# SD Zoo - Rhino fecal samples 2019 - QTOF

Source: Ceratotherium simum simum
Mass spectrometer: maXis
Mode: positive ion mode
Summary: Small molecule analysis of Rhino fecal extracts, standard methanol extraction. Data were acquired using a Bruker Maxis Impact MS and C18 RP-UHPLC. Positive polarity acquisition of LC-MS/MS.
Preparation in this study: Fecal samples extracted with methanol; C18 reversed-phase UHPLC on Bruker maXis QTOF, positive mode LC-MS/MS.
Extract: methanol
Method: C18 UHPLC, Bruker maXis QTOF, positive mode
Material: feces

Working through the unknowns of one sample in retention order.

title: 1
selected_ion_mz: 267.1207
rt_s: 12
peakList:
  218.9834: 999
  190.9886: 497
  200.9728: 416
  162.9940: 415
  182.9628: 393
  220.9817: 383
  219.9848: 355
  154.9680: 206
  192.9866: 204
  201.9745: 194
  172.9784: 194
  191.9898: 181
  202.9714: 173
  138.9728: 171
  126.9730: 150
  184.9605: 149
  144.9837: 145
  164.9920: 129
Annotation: Best ion formula, uncertain: C10H15N6O3+. A better scan would help confirm this. Some main peaks are unassigned, so the spectrum may be mixed.

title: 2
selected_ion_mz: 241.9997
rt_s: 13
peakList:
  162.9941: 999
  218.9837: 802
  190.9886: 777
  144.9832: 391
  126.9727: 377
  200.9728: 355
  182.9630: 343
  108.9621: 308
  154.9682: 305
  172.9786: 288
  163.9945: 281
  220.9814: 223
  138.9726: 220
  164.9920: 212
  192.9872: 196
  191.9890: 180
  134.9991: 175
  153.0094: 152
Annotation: Reads as inorganic or metal-containing ion.

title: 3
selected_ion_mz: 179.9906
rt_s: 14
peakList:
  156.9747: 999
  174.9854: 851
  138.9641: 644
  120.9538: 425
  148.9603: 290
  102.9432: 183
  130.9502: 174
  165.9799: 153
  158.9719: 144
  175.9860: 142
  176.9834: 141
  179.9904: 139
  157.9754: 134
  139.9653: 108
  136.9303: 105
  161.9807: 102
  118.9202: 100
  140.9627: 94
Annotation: Reads as inorganic or metal-containing ion.

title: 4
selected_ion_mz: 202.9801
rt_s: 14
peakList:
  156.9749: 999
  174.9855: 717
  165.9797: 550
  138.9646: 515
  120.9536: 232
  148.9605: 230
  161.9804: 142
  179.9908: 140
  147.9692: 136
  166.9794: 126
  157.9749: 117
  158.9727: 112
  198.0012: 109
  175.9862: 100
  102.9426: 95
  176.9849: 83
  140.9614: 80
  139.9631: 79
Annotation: Reads as inorganic or metal-containing ion.

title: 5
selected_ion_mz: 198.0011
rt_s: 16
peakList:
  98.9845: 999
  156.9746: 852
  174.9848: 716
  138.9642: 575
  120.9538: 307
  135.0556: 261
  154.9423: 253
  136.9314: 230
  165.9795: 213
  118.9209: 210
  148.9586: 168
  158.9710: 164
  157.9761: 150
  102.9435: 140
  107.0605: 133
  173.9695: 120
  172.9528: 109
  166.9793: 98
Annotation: Reads as inorganic or metal-containing ion.

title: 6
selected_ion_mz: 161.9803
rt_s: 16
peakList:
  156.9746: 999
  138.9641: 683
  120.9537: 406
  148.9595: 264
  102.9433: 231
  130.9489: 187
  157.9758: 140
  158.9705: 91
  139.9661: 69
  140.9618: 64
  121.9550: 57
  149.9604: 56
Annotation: Reads as inorganic or metal-containing ion.

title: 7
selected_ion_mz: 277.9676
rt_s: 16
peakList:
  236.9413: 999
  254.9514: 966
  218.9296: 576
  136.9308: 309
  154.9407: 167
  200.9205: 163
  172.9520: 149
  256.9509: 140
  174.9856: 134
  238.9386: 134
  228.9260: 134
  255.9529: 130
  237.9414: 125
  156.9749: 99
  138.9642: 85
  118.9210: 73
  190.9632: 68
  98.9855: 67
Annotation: Reads as inorganic or metal-containing ion.

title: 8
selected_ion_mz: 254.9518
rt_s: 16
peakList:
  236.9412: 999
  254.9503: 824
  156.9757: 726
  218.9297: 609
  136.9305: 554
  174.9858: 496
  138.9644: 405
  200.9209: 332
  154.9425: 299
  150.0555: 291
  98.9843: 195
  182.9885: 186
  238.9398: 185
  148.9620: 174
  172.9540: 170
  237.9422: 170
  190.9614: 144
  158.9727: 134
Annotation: Reads as inorganic or metal-containing ion.
